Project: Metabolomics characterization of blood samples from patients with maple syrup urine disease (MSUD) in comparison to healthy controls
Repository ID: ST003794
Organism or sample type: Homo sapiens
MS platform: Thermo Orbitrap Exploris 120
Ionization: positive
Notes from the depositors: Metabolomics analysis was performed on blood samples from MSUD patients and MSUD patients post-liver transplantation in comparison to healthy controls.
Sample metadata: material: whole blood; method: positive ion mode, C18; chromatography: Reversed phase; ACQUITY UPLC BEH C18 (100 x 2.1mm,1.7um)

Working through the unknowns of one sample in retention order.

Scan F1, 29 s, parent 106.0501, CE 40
(60.0449,100) [C2H6NO+ loss of CH2O2] (60.0813,10) (61.0846,7) (88.0395,12) [C3H6NO2+ loss of H2O] (106.0504,5) [C3H8NO3+ precursor]
Which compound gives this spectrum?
[M+H]+ of C3H7NO3, probably SERINE, NC(CO)C(=O)O. Likely class: Carboxylic acids and derivatives.
Chance of each structure for C3H7NO3 [M+H]+: 83% SERINE, NC(CO)C(=O)O | 17% none of these

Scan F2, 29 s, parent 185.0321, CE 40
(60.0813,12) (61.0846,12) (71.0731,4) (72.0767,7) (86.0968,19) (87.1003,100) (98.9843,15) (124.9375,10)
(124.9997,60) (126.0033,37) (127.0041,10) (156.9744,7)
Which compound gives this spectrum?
The ion is C5H10KN2O3+. This ion alone may not settle the call. The spectrum may be mixed.

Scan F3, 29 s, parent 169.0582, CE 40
(68.9826,54) (72.0813,54) [C4H10N+ loss of CNNaO3] (82.0144,18) (86.9930,83) (96.0683,10) (100.0247,14) (105.0034,62) (109.0763,16)
(110.0087,19) (110.0720,13) (124.0374,11) [C4H7NNaO2+ loss of CH3NO] (124.0868,70) (128.0188,48) (147.0504,17) (151.0474,99) [C5H8N2NaO2+ loss of H2O] (152.0311,100) [C5H7NNaO3+ loss of NH3]
(152.0734,7) (169.0583,19) [C5H10N2NaO3+ precursor]
Identity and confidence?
[M+Na]+ of C5H10N2O3, probably Glutamine, NC(=O)CCC(N)C(=O)O. Likely class: Carboxylic acids and derivatives.
Chance of each structure for C5H10N2O3 [M+Na]+: 74% Glutamine, NC(=O)CCC(N)C(=O)O | 26% none of these

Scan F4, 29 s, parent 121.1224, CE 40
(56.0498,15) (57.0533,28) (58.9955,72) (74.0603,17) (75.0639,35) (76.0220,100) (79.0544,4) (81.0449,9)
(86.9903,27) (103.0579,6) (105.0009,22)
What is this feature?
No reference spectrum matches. Formula: undetermined.

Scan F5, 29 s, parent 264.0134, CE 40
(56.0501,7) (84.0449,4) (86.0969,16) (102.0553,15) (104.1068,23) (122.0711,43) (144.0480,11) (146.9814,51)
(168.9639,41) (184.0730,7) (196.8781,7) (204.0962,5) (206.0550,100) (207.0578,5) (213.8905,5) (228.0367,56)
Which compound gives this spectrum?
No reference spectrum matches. Formula: undetermined. Mass differences fit HCl to 228.0367. By mass alone: 56.0501 C3H6N+.

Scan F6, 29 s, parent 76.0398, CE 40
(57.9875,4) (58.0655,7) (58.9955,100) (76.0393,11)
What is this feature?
Tentative composition C2H6NO2+. Some main peaks are unassigned, so the spectrum may be mixed.

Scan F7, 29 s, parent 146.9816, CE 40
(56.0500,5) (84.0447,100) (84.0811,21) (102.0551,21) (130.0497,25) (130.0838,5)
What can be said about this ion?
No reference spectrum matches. Formula: undetermined. The spectrum may be mixed.

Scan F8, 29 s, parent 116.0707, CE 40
(70.0656,100) [C4H8N+ loss of CH2O2] (71.0691,5) (116.0706,23) [C5H10NO2+ precursor]
Which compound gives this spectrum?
The ion is C5H10NO2+. Likely class: Carboxylic acids and derivatives. May be an in-source fragment.

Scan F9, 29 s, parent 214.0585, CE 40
(70.0659,3) [C4H8N+ loss of C2H5KN2O3] (96.9214,2) (110.0717,2) [C5H8N3+ loss of CH5KO3] (214.0591,100) [C6H13KN3O3+ precursor]
Best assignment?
[M+K]+ of C6H13N3O3, probably Citrulline, NC(=O)NCCCC(N)C(=O)O. Likely class: Carboxylic acids and derivatives. This ion alone may not settle the call.

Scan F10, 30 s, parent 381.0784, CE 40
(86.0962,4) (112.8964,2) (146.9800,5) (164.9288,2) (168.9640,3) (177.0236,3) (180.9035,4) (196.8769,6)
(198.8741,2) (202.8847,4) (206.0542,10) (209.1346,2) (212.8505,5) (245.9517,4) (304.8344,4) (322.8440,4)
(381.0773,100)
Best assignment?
Reads as inorganic or metal-containing ion.

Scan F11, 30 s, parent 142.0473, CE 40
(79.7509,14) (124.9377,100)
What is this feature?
The ion is C4H9NNaO3+. This ion alone may not settle the call. Some main peaks are unassigned, so the spectrum may be mixed.

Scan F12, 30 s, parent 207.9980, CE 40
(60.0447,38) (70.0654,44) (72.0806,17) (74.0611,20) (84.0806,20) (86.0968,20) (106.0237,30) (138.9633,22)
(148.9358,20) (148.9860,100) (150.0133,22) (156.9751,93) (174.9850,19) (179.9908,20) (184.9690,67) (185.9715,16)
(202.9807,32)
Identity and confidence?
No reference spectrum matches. Formula: undetermined.

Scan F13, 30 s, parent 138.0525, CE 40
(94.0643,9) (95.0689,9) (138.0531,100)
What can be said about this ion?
The ion is C5H9NNaO2+. May be an in-source fragment.

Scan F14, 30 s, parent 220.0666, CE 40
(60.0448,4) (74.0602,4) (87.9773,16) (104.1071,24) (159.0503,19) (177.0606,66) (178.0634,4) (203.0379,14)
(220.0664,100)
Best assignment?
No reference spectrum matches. Formula: undetermined. Mass differences fit HNCO to 177.0606.

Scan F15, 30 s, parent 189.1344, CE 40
(60.0814,11) [C3H10N+ loss of C4H7N3O2] (68.9826,13) (70.0656,83) [C4H8N+ loss of C3H9N3O2] (72.0813,100) [C4H10N+ loss of C3H7N3O2] (73.0849,54) (74.0716,32) (84.0811,44) [C5H10N+ loss of C2H7N3O2] (86.9931,25)
(100.0760,56) [C5H10NO+ loss of C2H7N3O] (101.0795,56) (105.0037,18) (116.0707,36) [C5H10NO2+ loss of C2H7N3] (130.0862,23) [C6H12NO2+ loss of CH5N3] (144.1128,20) [C6H14N3O+ loss of CH3NO] (158.0923,9) [C6H12N3O2+ loss of CH5N] (172.1087,10) [C7H14N3O2+ loss of NH3]
(172.1521,44) (189.1342,63) [C7H17N4O2+ precursor]
Which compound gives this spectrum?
Tentatively Targinine, CNC(=N)NCCCC(N)C(=O)O or a related isomer (C7H16N4O2, [M+H]+). The spectrum may be mixed.
Chance of each structure for C7H16N4O2 [M+H]+: 36% Targinine, CNC(=N)NCCCC(N)C(=O)O | 3% (4-amino-4-carboxybutyl)-(diaminomethylidene)-methylazanium, C[N+](CCCC(N)C(=O)[O-])=C(N)N | 61% none of these

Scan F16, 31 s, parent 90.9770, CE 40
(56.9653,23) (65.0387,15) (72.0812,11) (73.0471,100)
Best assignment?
Reads as siloxane background ion.

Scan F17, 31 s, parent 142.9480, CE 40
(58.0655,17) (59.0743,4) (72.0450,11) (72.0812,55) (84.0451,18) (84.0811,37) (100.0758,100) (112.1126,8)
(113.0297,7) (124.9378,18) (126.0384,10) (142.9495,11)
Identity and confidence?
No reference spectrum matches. Formula: undetermined. Mass differences fit H2O to 124.9378.

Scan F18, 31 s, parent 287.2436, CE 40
(72.0448,4) [C3H6NO+] (100.0758,100) [C5H10NO+ (*CCCNC(C)=O)] (171.1488,64) [C9H19N2O+ (*CCCCNCCCNC(C)=O)] (172.1519,4) (269.2329,5) [C14H29N4O+ loss of H2O] (287.2433,41) [C14H31N4O2+ precursor]
Identity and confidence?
[M+H]+ of C14H30N4O2, probably N1,N12-Diacetylspermine, CC(=O)NCCCNCCCCNCCCNC(C)=O. Likely class: Carboximidic acids and derivatives.
Chance of each structure for C14H30N4O2 [M+H]+: 73% N1,N12-Diacetylspermine, CC(=O)NCCCNCCCCNCCCNC(C)=O | 27% none of these

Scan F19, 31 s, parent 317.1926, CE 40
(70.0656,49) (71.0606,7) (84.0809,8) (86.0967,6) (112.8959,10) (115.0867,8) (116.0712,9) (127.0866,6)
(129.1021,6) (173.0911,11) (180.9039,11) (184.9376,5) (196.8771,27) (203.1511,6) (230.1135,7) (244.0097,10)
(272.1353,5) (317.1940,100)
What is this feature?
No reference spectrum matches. Formula: undetermined. By mass alone: 116.0712 C5H10NO2+, 115.0867 C5H11N2O+, 86.0967 C5H12N+, 84.0809 C5H10N+, 71.0606 C3H7N2+, 70.0656 C4H8N+. Often a marker: 84.0809 (lysine or pipecolate immonium), 70.0656 (proline immonium); isomers are possible.

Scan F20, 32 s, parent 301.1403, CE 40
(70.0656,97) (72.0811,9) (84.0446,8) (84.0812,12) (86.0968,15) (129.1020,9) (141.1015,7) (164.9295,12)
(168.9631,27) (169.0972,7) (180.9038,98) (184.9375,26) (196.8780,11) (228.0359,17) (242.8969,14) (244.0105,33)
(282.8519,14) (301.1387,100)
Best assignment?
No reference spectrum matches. Formula: undetermined. By mass alone: 169.0972 C8H13N2O2+, 129.1020 C6H13N2O+, 86.0968 C5H12N+, 84.0812 C5H10N+, 84.0446 C4H6NO+, 72.0811 C4H10N+, 70.0656 C4H8N+. Often a marker: 70.0656 (proline immonium); isomers are possible.

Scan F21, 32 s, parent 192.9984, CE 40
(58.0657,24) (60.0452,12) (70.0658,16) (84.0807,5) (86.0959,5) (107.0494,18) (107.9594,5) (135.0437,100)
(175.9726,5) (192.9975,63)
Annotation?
Tentative composition C4H7KN2NaO3+. This ion alone may not settle the call. Some main peaks are unassigned, so the spectrum may be mixed.

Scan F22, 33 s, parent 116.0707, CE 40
(70.0655,100) [C4H8N+ loss of CH2O2] (71.0691,5) (116.0705,23) [C5H10NO2+ precursor]
Which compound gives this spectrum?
The ion is C5H10NO2+. Likely class: Carboxylic acids and derivatives. May be an in-source fragment.

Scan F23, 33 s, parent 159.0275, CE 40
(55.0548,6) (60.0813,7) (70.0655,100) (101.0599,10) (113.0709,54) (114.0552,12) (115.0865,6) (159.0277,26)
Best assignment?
The ion is C5H4N4NaO+. May be an in-source fragment. Some main peaks are unassigned, so the spectrum may be mixed.

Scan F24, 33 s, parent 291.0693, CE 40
(159.0273,100) [C5H4N4NaO+ loss of C5H8O4] (291.0696,24) [C10H12N4NaO5+ precursor]
What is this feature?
[M+Na]+ of C10H12N4O5, probably Inosine, O=c1nc[nH]c2c1ncn2C1OC(CO)C(O)C1O. Likely class: Purine nucleosides.
Chance of each structure for C10H12N4O5 [M+Na]+: 74% Inosine, O=c1nc[nH]c2c1ncn2C1OC(CO)C(O)C1O | 4% Allopurinol riboside, OCC1OC(n2ncc3c(O)ncnc32)C(O)C1O | 22% none of these

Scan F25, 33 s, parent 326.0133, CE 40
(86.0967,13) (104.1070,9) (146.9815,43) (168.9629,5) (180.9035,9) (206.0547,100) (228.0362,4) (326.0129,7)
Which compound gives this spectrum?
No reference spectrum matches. Formula: undetermined. By mass alone: 104.1070 C5H14NO+, 86.0967 C5H12N+.
